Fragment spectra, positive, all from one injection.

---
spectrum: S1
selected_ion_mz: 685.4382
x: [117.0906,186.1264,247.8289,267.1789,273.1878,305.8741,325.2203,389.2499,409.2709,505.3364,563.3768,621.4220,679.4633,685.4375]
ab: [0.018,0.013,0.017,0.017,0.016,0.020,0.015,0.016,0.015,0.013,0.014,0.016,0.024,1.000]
Tentative composition C42H63NaO4P+. Another ion of the same compound would help confirm this. Observed at 617 s.

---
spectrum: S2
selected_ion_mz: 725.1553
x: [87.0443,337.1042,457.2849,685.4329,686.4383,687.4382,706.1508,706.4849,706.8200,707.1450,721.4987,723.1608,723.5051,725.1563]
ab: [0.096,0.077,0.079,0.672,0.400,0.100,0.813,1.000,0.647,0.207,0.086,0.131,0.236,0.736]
Mass differences fit H2O to 707.1450. Low-mass fragments fit 87.0443 C4H7O2+. Observed at 637 s.

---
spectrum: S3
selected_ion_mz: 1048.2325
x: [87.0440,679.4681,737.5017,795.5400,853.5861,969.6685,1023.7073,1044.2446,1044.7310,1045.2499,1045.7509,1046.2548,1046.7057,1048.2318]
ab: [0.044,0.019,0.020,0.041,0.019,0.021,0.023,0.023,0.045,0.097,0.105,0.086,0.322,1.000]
Low-mass fragments fit 87.0440 C4H7O2+. Observed at 630 s.

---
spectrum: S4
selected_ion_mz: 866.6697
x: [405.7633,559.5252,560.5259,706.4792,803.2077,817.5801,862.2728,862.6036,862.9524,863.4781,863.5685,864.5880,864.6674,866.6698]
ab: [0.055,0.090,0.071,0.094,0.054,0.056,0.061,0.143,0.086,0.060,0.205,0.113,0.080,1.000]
Tentative composition C48H93NNaO10+. Another ion of the same compound would help confirm this. Observed at 635 s.

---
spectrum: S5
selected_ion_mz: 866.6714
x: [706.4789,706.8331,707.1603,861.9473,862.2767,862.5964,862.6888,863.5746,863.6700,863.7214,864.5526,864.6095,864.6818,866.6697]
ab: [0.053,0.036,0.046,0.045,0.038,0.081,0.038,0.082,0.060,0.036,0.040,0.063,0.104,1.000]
Tentative composition C48H93NNaO10+. Another ion of the same compound would help confirm this. Observed at 636 s.

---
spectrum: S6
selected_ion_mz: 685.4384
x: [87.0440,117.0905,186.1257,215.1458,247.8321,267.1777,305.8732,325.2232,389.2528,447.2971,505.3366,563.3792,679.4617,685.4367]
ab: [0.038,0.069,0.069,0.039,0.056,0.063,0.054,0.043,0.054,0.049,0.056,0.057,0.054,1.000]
Tentative composition C42H63NaO4P+. Another ion of the same compound would help confirm this. Observed at 614 s.

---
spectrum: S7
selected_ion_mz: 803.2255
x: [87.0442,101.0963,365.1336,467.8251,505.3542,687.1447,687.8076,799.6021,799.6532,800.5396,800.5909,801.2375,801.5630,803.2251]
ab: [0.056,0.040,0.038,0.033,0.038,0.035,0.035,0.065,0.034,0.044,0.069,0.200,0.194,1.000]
Low-mass fragments fit 101.0963 C6H13O+, 87.0442 C4H7O2+. Observed at 620 s.

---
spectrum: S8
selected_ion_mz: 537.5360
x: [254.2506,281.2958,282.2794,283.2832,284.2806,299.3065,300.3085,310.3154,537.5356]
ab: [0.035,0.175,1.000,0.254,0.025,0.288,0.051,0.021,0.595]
ion: [null,"C18H37N2+","C18H36NO+",null,null,"C18H39N2O+",null,null,"precursor"]
[M+H]+ of C34H68N2O2; a weak lead is N-[2-(hexadecanoylamino)ethyl]hexadecanamide, CCCCCCCCCCCCCCCC(=O)NCCNC(=O)CCCCCCCCCCCCCCC or something close to it. Class: Fatty Acyls. Confidence 0.68. Observed at 628 s.
Candidates for C34H68N2O2 [M+H]+, with the chance of each: N-[2-(hexadecanoylamino)ethyl]hexadecanamide, CCCCCCCCCCCCCCCC(=O)NCCNC(=O)CCCCCCCCCCCCCCC: 0.68; not listed: 0.32

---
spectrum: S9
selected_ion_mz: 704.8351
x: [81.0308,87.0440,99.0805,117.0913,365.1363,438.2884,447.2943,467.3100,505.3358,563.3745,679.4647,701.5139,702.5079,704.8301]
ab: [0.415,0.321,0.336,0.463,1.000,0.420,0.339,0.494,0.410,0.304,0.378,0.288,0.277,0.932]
Low-mass fragments fit 117.0913 C6H13O2+, 99.0805 C6H11O+, 87.0440 C4H7O2+. Observed at 629 s.

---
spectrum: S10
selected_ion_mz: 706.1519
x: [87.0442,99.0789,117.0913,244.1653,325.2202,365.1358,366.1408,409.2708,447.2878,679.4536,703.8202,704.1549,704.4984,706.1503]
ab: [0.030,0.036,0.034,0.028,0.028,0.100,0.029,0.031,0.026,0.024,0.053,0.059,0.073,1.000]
Low-mass fragments fit 117.0913 C6H13O2+, 87.0442 C4H7O2+. Observed at 628 s.

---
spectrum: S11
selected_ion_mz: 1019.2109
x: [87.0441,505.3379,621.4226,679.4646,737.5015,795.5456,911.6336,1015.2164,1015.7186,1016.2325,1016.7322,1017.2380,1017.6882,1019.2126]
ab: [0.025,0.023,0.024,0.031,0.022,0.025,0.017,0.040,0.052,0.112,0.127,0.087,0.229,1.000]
Low-mass fragments fit 87.0441 C4H7O2+. Observed at 614 s.

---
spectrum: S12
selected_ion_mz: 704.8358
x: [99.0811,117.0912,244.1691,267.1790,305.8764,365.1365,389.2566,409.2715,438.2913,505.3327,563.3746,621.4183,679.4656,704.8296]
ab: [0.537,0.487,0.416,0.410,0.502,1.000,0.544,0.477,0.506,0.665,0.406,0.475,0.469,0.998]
Low-mass fragments fit 117.0912 C6H13O2+, 99.0811 C6H11O+. Observed at 629 s.

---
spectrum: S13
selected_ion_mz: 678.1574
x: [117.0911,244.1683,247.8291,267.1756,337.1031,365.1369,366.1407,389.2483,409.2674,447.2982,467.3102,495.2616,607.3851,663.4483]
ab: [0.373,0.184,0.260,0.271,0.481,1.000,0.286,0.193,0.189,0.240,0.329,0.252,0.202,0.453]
Low-mass fragments fit 117.0911 C6H13O2+. Observed at 619 s.

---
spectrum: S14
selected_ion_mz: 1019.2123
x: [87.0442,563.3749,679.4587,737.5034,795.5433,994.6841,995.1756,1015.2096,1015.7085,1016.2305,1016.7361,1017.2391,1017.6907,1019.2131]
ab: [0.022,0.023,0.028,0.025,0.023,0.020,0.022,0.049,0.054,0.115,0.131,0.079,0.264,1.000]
Low-mass fragments fit 87.0442 C4H7O2+. Observed at 614 s.

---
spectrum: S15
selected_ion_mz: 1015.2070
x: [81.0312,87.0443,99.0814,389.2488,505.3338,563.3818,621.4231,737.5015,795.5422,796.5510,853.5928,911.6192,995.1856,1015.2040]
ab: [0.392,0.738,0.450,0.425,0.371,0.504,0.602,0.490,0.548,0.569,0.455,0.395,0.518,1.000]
Low-mass fragments fit 87.0443 C4H7O2+. Observed at 612 s.

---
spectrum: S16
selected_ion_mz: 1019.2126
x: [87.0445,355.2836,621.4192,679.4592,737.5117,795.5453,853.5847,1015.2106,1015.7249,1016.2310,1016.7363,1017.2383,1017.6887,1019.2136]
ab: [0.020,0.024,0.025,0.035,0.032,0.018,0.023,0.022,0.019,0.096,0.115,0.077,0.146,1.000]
Low-mass fragments fit 87.0445 C4H7O2+. Observed at 616 s.

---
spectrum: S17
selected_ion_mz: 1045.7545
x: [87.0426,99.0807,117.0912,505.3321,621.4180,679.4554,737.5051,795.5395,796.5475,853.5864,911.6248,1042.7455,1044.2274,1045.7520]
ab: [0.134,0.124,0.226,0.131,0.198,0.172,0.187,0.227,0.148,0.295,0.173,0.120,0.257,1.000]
Low-mass fragments fit 117.0912 C6H13O2+, 99.0807 C6H11O+. Observed at 631 s.

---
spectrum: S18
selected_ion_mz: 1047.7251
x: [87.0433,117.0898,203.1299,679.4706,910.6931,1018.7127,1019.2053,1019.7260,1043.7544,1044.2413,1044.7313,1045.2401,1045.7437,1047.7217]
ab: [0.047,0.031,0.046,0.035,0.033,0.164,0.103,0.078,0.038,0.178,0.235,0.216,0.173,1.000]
Mass differences fit CO to 1019.7260. Low-mass fragments fit 87.0433 C4H7O2+. Observed at 624 s.

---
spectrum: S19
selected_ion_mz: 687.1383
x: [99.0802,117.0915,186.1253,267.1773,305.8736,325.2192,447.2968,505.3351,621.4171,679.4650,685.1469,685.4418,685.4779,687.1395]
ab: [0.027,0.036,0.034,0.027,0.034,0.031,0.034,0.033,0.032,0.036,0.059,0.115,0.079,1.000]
Low-mass fragments fit 117.0915 C6H13O2+. Observed at 613 s.

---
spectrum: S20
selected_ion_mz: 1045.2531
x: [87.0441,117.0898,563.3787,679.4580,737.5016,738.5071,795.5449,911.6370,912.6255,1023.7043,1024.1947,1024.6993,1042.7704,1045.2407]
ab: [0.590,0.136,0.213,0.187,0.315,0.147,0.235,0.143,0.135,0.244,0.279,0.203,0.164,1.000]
Low-mass fragments fit 87.0441 C4H7O2+. Observed at 629 s.

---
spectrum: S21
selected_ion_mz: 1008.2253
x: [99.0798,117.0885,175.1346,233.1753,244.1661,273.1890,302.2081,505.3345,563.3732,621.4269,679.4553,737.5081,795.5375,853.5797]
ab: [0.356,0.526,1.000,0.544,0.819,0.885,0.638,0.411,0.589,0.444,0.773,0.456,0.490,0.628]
Unassigned. Observed at 620 s.

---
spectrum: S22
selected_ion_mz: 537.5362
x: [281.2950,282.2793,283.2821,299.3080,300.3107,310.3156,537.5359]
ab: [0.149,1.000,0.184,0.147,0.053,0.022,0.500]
ion: ["C18H37N2+","C18H36NO+",null,null,null,null,"precursor"]
[M+H]+ of C34H68N2O2; a weak lead is N-[2-(hexadecanoylamino)ethyl]hexadecanamide, CCCCCCCCCCCCCCCC(=O)NCCNC(=O)CCCCCCCCCCCCCCC or something close to it. This scan alone may not settle the call. Confidence 0.70. Observed at 626 s.
Candidates for C34H68N2O2 [M+H]+, with the chance of each: N-[2-(hexadecanoylamino)ethyl]hexadecanamide, CCCCCCCCCCCCCCCC(=O)NCCNC(=O)CCCCCCCCCCCCCCC: 0.70; not listed: 0.30

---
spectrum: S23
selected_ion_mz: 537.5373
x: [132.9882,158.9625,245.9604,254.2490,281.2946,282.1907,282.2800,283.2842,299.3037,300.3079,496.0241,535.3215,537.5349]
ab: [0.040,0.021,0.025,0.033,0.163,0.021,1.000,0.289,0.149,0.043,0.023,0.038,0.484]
ion: [null,null,null,null,"C18H37N2+",null,"C18H36NO+",null,"C18H39N2O+",null,null,null,"precursor"]
[M+H]+ of C34H68N2O2; a weak lead is N-[2-(hexadecanoylamino)ethyl]hexadecanamide, CCCCCCCCCCCCCCCC(=O)NCCNC(=O)CCCCCCCCCCCCCCC or something close to it. This scan alone may not settle the call. Confidence 0.69. Observed at 625 s.
Candidates for C34H68N2O2 [M+H]+, with the chance of each: N-[2-(hexadecanoylamino)ethyl]hexadecanamide, CCCCCCCCCCCCCCCC(=O)NCCNC(=O)CCCCCCCCCCCCCCC: 0.69; not listed: 0.31

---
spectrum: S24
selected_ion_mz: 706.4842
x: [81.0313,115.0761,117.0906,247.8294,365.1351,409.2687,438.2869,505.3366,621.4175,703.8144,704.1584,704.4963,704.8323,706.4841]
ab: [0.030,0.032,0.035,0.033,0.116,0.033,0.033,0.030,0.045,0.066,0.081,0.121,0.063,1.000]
Low-mass fragments fit 115.0761 C6H11O2+. Observed at 628 s.

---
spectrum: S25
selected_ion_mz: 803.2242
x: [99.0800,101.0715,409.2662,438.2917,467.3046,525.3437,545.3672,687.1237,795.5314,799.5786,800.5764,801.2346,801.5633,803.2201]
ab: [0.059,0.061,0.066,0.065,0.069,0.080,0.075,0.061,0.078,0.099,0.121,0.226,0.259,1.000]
Low-mass fragments fit 101.0715 C4H9N2O+. Observed at 621 s.

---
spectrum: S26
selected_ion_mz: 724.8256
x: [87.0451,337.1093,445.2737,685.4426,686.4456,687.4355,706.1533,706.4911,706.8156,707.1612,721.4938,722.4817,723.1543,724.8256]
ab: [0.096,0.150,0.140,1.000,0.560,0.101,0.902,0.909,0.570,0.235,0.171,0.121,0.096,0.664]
Mass differences fit H2O to 706.8156. Observed at 636 s.

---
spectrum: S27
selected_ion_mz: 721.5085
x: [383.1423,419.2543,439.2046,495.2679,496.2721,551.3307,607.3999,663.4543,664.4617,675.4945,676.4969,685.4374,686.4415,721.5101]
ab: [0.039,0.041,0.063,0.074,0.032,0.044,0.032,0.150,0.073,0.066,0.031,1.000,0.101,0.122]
Tentative composition C44H70N2O4P+. Another ion of the same compound would help confirm this. Some main peaks are unassigned, so the spectrum may be mixed. Observed at 616 s.

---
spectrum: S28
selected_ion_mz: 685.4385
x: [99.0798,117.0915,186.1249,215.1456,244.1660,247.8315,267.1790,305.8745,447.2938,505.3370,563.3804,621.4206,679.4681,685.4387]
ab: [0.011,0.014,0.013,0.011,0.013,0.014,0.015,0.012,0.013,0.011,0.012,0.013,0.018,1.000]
Tentative composition C42H63NaO4P+. Another ion of the same compound would help confirm this. Observed at 616 s.

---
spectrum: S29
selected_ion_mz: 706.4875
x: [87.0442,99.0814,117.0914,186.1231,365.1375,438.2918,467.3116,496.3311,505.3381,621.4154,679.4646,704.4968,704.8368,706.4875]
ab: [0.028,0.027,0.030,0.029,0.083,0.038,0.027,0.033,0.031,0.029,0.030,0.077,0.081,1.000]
Low-mass fragments fit 117.0914 C6H13O2+, 87.0442 C4H7O2+. Observed at 629 s.

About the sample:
Sample origin: Homo sapiens
Mass spectrometer: maXis
Sample: material: feces
Title: Danone fermentation study
Keywords: fecal, fermentation, fermented foods
